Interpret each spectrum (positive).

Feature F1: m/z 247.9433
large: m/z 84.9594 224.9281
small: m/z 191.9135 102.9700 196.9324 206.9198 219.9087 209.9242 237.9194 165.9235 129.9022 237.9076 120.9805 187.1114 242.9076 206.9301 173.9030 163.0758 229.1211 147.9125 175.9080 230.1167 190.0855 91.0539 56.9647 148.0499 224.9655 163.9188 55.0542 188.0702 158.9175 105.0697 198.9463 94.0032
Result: Reads as inorganic or metal-containing ion. Estimated probability 0.80. RT = 29 s

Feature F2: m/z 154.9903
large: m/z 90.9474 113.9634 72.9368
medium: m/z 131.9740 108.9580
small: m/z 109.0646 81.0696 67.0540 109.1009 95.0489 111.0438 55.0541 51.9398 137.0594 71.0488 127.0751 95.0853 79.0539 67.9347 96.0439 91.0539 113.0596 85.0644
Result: Reads as inorganic or metal-containing ion. Estimated probability 0.80. RT = 26 s

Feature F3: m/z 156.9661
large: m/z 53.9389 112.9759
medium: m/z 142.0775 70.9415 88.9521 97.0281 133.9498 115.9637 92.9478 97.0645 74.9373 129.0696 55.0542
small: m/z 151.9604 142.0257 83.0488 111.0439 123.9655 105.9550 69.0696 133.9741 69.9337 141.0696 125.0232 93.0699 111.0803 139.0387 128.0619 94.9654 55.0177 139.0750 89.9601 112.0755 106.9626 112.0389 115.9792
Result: Neutral losses: CO2 to 112.9759. Formula: undetermined. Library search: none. RT = 25 s

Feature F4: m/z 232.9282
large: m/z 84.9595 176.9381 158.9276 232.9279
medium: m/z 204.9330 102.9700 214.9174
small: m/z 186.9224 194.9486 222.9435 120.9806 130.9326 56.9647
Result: Reads as inorganic or metal-containing ion. Estimated probability 0.80. RT = 29 s

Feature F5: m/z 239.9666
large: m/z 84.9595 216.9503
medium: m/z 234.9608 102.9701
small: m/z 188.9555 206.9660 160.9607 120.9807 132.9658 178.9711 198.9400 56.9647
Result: Reads as inorganic or metal-containing ion. Estimated probability 0.80. RT = 30 s

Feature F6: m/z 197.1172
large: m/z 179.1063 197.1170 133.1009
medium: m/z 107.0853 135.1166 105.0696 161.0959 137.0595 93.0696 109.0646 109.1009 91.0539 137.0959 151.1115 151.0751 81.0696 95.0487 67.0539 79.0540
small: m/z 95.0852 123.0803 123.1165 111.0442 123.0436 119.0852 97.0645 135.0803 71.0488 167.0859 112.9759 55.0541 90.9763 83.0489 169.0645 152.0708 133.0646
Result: Likely Loliolide, CC1(C)CC(O)CC2(C)OC(=O)C=C12 or a close isomer (C11H16O3, [M+H]+). Class: Benzofurans. Estimated probability 0.78. RT = 22 s.
Peak formulas, by exact mass: 197.1170 precursor; 179.1063 C11H15O2+; 161.0959 C11H13O+; 151.1115 C10H15O+; 151.0751 C9H11O2+; 137.0959 C9H13O+; 137.0595 C8H9O2+; 135.1166 C10H15+; 135.0803 C9H11O+; 133.1009 C10H13+; 133.0646 C9H9O+; 123.1165 C9H15+; 123.0803 C8H11O+; 123.0436 C7H7O2+; 119.0852 C9H11+; 111.0442 C6H7O2+; 109.1009 C8H13+; 109.0646 C7H9O+; 107.0853 C8H11+; 105.0696 C8H9+; 97.0645 C6H9O+; 95.0852 C7H11+; 95.0487 C6H7O+; 93.0696 C7H9+; 91.0539 C7H7+; 83.0489 C5H7O+; 81.0696 C6H9+; 79.0540 C6H7+; 71.0488 C4H7O+; 67.0539 C5H7+; 55.0541 C4H7+
Ranked candidates for C11H16O3 [M+H]+: Loliolide, CC1(C)CC(O)CC2(C)OC(=O)C=C12: 0.41; none of these: 0.59

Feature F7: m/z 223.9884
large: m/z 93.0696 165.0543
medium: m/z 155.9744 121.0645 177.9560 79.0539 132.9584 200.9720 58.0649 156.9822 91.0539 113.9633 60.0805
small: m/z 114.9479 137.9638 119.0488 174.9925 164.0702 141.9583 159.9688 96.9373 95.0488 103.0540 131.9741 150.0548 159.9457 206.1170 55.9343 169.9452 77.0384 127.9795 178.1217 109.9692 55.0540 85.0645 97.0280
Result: Reads as inorganic or metal-containing ion. Estimated probability 0.80. RT = 24 s

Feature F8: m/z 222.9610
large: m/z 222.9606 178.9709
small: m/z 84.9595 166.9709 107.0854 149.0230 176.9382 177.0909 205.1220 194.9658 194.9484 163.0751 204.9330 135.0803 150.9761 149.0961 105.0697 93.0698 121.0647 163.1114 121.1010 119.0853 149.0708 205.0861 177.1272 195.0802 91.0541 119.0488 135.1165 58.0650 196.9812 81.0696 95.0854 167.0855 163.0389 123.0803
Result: Neutral losses: CO2 to 178.9709. Formula: undetermined. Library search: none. RT = 28 s

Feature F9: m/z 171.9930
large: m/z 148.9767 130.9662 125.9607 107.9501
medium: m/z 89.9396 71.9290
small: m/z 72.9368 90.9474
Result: Reads as inorganic or metal-containing ion. Estimated probability 0.80. RT = 21 s

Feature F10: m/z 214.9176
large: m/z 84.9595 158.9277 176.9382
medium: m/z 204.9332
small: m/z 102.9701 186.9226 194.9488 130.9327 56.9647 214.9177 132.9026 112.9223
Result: Reads as inorganic or metal-containing ion. Estimated probability 0.80. RT = 30 s

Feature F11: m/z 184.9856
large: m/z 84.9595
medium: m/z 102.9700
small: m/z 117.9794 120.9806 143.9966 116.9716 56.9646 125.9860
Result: Reads as inorganic or metal-containing ion. Estimated probability 0.80. RT = 28 s

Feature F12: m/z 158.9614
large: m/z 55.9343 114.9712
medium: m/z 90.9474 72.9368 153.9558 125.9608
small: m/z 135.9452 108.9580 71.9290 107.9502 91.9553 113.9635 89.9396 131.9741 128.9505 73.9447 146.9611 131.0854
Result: Reads as inorganic or metal-containing ion. Estimated probability 0.80. RT = 22 s

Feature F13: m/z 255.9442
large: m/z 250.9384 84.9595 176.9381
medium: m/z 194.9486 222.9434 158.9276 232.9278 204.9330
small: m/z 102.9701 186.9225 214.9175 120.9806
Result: Reads as inorganic or metal-containing ion. Estimated probability 0.80. RT = 29 s

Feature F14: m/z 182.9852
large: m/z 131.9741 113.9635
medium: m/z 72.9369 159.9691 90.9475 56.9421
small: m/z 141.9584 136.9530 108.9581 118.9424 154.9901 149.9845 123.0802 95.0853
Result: Reads as inorganic or metal-containing ion. Estimated probability 0.80. RT = 26 s

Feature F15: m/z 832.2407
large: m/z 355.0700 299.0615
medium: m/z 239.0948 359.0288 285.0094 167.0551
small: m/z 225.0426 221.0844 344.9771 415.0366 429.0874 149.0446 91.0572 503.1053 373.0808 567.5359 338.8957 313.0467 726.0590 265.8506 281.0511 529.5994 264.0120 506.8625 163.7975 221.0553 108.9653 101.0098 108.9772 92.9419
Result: Reads as siloxane background ion. Estimated probability 0.95. RT = 23 s

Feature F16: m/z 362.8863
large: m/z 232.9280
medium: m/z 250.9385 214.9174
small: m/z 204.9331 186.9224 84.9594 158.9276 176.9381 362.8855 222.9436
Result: Reads as inorganic or metal-containing ion. Estimated probability 0.80. RT = 30 s

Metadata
MS platform: Orbitrap Fusion Lumos
This injection: material: algal extract; method: positive mode, MS2, Orbitrap Fusion Lumos
Title: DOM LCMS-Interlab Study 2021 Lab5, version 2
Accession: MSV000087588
